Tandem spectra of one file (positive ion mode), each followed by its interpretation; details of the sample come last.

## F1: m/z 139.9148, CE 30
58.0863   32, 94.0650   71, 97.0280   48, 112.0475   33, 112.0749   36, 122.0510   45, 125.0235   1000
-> Unassigned. Eluted at 3.8 min.

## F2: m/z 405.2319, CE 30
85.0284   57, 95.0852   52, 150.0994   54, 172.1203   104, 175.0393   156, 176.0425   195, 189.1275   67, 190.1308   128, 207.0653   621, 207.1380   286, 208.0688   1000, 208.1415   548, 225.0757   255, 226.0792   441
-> The ion is C19H34NO8+. What was isolated is the M+1 isotope of that ion. Eluted at 2.9 min.

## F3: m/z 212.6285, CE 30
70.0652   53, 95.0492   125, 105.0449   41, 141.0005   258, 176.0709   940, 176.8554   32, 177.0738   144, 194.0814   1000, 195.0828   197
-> Not annotated. Eluted at 4.8 min.

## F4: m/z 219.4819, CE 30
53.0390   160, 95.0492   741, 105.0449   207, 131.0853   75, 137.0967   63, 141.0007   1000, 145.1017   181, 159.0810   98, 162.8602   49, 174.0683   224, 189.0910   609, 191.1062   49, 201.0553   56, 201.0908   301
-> Unassigned. Eluted at 3.1 min.

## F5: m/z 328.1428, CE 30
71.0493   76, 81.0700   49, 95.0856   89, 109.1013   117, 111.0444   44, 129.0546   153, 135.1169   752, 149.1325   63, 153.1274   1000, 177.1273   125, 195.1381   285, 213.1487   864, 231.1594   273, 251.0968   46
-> Likely formula C12H22O7S ([M+NH4]+, ion C12H26NO7S+). Estimated probability 0.78. Eluted at 3.8 min.
Peak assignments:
- 71.0493 C4H7O+
- 81.0700 C6H9+
- 95.0856 C7H11+
- 109.1013 C8H13+
- 111.0444 C6H7O2+
- 129.0546 C6H9O3+
- 135.1169 C10H15+
- 149.1325 C11H17+
- 153.1274 C10H17O+
- 177.1273 C12H17O+
- 231.1594 C12H23O4+ (H3NO3S lost)

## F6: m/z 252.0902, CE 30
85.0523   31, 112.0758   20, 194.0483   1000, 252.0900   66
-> Tentative composition C9H18NO5S+. Estimated probability 0.52. Eluted at 5.2 min.
Peak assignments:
- 194.0483 C6H12NO4S+ (C3H6O lost)
- 252.0900 C9H18NO5S+ precursor
Chance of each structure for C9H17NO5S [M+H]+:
- CC(=O)CC1COCCN1CCS(=O)(=O)O (in silico) (0.12)
- other (0.88)

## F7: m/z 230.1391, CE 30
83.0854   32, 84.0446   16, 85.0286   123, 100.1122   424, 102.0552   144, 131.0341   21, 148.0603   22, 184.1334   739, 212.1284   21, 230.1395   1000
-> [M+H]+ of C11H19NO4; best candidate, uncertain: 2-(cyclohexylamino)pentanedioic acid, O=C(O)CCC(NC1CCCCC1)C(=O)O. Estimated probability 0.61. Eluted at 4.5 min.
Peak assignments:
- 83.0854 C6H11+
- 85.0286 C4H5O2+
- 100.1122 C6H14N+
- 102.0552 C4H8NO2+
- 184.1334 C10H18NO2+ (CH2O2 lost)
- 230.1395 C11H20NO4+ precursor
Chance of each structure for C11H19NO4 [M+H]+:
- 2-(cyclohexylamino)pentanedioic acid, O=C(O)CCC(NC1CCCCC1)C(=O)O (0.61)
- other (0.39)

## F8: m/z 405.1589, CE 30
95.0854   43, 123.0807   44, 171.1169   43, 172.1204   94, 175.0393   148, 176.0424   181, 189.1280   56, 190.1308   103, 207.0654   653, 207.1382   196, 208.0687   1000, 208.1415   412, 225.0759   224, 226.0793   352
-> The ion is C17H26NO10+. What was isolated is the M+1 isotope of that ion. Eluted at 2.9 min.

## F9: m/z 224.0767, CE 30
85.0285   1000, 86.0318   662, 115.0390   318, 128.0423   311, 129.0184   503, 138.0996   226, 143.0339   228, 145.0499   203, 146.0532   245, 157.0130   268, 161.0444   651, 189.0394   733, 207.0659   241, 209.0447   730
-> Precursor loses H2O + NH3 to 189.0394. Fragments with one fitting formula: 161.0444 C6H9O5+, 145.0499 C6H9O4+, 115.0390 C5H7O3+, 85.0285 C4H5O2+. Eluted at 3.2 min.

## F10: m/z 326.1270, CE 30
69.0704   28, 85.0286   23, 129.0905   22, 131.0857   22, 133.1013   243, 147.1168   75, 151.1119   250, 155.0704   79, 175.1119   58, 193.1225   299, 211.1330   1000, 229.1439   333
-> Likely formula C12H20O7S ([M+NH4]+, ion C12H24NO7S+). Some main peaks are unassigned, so the spectrum may be mixed. Eluted at 3.8 min.

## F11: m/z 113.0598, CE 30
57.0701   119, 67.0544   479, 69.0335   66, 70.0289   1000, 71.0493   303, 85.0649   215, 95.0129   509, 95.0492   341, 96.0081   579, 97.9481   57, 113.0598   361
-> Likely formula C6H8O2 ([M+H]+, ion C6H9O2+). Eluted at 2.9 min.

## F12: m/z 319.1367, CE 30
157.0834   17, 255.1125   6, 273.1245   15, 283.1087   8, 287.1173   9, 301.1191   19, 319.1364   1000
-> The ion is C12H24NaO8+. A better scan would help confirm this. Eluted at 5.0 min.

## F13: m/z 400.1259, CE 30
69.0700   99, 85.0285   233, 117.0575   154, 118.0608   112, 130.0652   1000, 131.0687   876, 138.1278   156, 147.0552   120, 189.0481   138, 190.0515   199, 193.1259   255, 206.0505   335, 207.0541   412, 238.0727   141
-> Precursor loses C6H10O5 to 238.0727. Fragments with one fitting formula: 138.1278 C9H16N+, 130.0652 C9H8N+, 85.0285 C4H5O2+, 69.0700 C5H9+. Eluted at 5.0 min.

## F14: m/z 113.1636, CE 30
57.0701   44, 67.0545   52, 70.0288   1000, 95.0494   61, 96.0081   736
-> Unassigned. Eluted at 3.0 min.

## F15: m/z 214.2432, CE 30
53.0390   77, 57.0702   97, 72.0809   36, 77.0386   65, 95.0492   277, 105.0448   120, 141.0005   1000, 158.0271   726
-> No confident match or formula. Eluted at 5.6 min.

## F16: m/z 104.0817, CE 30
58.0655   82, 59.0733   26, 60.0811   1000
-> Likely formula C3H9N3O ([M+H]+, ion C3H10N3O+). Eluted at 3.1 min.

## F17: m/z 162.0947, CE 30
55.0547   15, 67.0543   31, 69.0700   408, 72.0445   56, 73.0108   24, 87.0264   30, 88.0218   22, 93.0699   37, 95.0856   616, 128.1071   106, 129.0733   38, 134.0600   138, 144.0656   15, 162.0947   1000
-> Likely formula C7H15NOS ([M+H]+, ion C7H16NOS+). Estimated probability 0.83. Eluted at 5.3 min.
Peak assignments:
- 67.0543 C5H7+ (C2H9NOS lost)
- 69.0700 C5H9+ (C2H7NOS lost)
- 72.0445 C3H6NO+ (C4H10S lost)
- 87.0264 C4H7S+ (C3H9NO lost)
- 93.0699 C7H9+ (H7NOS lost)
- 95.0856 C7H11+ (H5NOS lost)
- 128.1071 C7H14NO+ (H2S lost)
- 162.0947 C7H16NOS+ precursor

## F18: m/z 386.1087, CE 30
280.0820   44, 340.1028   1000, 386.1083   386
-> Likely formula C16H19NO10 ([M+H]+, ion C16H20NO10+). Estimated probability 0.82. Eluted at 4.7 min.
Peak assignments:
- 280.0820 C13H14NO6+
- 340.1028 C15H18NO8+ (CH2O2 lost)
- 386.1083 C16H20NO10+ precursor

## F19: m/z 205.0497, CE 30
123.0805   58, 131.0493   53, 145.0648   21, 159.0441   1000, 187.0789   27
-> [M+H]+ of C11H8O4; best candidate, uncertain: 2-(2-oxochromen-8-yl)acetic acid, O=C(O)Cc1cccc2ccc(=O)oc12. Estimated probability 0.56. Eluted at 3.6 min.
Peak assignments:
- 131.0493 C9H7O+ (C2H2O3 lost)
- 159.0441 C10H7O2+ (CH2O2 lost)
Chance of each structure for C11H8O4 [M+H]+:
- 2-(2-oxochromen-8-yl)acetic acid, O=C(O)Cc1cccc2ccc(=O)oc12 (0.56)
- 2-(1-oxoisochromen-3-yl)acetic acid, O=C(O)Cc1cc2ccccc2c(=O)o1 (0.04)
- 2-(2-oxochromen-3-yl)acetic acid, O=C(O)Cc1cc2ccccc2oc1=O (0.04)
- other (0.36)

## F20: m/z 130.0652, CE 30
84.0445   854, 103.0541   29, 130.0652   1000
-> The ion is C9H8N+. May be an in-source fragment. The spectrum may be mixed. Eluted at 3.1 min.

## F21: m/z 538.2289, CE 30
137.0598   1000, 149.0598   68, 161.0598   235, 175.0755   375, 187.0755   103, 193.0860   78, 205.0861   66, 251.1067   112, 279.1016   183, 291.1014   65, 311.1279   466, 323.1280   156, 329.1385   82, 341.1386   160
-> [M+NH4]+ of C26H32O11; a weak lead is COc1cc(C2Oc3c(OC)cc(C=CCO)cc3C2COC2OC(CO)C(O)C(O)C2O)ccc1O or something close to it. Likely class: 2-arylbenzofuran flavonoids. Estimated probability 0.51. Eluted at 4.4 min.
Peak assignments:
- 137.0598 C8H9O2+
- 149.0598 C9H9O2+
- 161.0598 C10H9O2+
- 175.0755 C11H11O2+
- 187.0755 C12H11O2+
- 193.0860 C11H13O3+
- 205.0861 C12H13O3+
- 251.1067 C17H15O2+
- 279.1016 C18H15O3+
- 291.1014 C19H15O3+
- 311.1279 C19H19O4+
- 329.1385 C19H21O5+
- 341.1386 C20H21O5+
Chance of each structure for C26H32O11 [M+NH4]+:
- Dehydrodiconiferyl alcohol 4-O-beta-D-glucopyranoside, COc1cc(C2Oc3c(OC)cc(C=CCO)cc3C2CO)ccc1OC1OC(CO)C(O)C(O)C1O (0.30)
- COc1cc(C2Oc3c(OC)cc(C=CCO)cc3C2COC2OC(CO)C(O)C(O)C2O)ccc1O (0.05)
- COc1cc(C2Oc3c(OC)cc(C=CCOC4OC(CO)C(O)C(O)C4O)cc3C2CO)ccc1O (0.05)
- other (0.60)

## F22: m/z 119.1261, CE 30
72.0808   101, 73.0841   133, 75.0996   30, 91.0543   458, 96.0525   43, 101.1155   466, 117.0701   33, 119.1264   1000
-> Precursor loses H2O to 101.1155. The spectrum may be mixed. Eluted at 3.0 min.

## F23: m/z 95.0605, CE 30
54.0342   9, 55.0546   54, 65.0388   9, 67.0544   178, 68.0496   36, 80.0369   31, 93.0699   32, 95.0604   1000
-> Likely formula C5H6N2 ([M+H]+, ion C5H7N2+). The spectrum may be mixed. Eluted at 3.0 min.

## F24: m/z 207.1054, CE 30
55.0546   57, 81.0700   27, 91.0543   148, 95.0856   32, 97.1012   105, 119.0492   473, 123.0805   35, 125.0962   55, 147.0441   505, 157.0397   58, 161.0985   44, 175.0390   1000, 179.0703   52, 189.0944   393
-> Likely formula C9H18O3S ([M+H]+, ion C9H19O3S+). Some main peaks are unassigned, so the spectrum may be mixed. The spectrum may be mixed. Eluted at 4.9 min.

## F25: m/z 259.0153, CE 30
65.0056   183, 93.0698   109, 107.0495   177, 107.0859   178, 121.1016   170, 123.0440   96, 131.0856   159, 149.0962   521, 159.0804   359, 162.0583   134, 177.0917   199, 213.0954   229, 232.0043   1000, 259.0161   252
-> The ion is C7H12KN2O4S+. Another ion of the same compound would help confirm this. Eluted at 3.8 min.

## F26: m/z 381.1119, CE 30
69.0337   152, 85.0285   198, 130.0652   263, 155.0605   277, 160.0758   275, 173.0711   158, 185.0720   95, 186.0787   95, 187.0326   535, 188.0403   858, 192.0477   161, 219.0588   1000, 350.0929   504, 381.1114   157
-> Tentative composition C17H21N2O6S+. Estimated probability 0.77. Eluted at 5.3 min.
Peak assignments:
- 69.0337 C4H5O+
- 85.0285 C4H5O2+
- 130.0652 C9H8N+
- 155.0605 C10H7N2+
- 160.0758 C10H10NO+
- 173.0711 C10H9N2O+
- 185.0720 C11H9N2O+
- 187.0326 C10H7N2S+
- 188.0403 C10H8N2S+•
- 192.0477 C10H10NOS+
- 219.0588 C11H11N2OS+
- 350.0929 C16H18N2O5S+•
- 381.1114 C17H21N2O6S+ precursor
Chance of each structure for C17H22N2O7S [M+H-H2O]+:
- COn1cc(CC(=NO)SC2OC(CO)C(O)C(O)C2O)c2ccccc21 (in silico) (0.19)
- other (0.81)

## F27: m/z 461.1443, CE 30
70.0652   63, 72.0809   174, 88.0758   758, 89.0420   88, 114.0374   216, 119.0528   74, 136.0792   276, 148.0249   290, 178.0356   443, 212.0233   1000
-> Fragments with one fitting formula: 88.0758 C4H10NO+, 72.0809 C4H10N+, 70.0652 C4H8N+. Eluted at 5.6 min.

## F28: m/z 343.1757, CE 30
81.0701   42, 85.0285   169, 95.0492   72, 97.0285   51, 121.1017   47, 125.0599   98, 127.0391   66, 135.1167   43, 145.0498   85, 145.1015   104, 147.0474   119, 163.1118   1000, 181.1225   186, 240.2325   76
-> Likely formula C17H26O7 ([M+H]+, ion C17H27O7+). Estimated probability 0.73. Eluted at 4.6 min.
Peak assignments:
- 81.0701 C6H9+
- 85.0285 C4H5O2+
- 95.0492 C6H7O+
- 97.0285 C5H5O2+
- 121.1017 C9H13+
- 125.0599 C7H9O2+
- 127.0391 C6H7O3+
- 135.1167 C10H15+
- 145.0498 C6H9O4+
- 145.1015 C11H13+
- 163.1118 C11H15O+
- 181.1225 C11H17O2+
Chance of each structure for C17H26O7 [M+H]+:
- Jasmolone glucoside, CCC=CCC1=C(C)C(OC2OC(CO)C(O)C(O)C2O)CC1=O (0.13)
- other (0.87)

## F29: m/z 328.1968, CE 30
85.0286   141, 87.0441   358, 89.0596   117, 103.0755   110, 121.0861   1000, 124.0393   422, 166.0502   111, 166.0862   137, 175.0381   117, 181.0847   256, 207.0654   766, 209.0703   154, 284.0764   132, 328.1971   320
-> Fragments with one fitting formula: 124.0393 C6H6NO2+, 121.0861 C5H13O3+, 103.0755 C5H11O2+, 89.0596 C4H9O2+, 87.0441 C4H7O2+, 85.0286 C4H5O2+. Eluted at 4.9 min.

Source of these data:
Source: Arabidopsis thaliana
Mass spectrometer: Thermo Q Exactive HF hybrid Orbitrap
Material: plant tissue
Method: HILIC amide, positive mode
Project: Arabidopsis Nit1 knockout metabolomics
Accession: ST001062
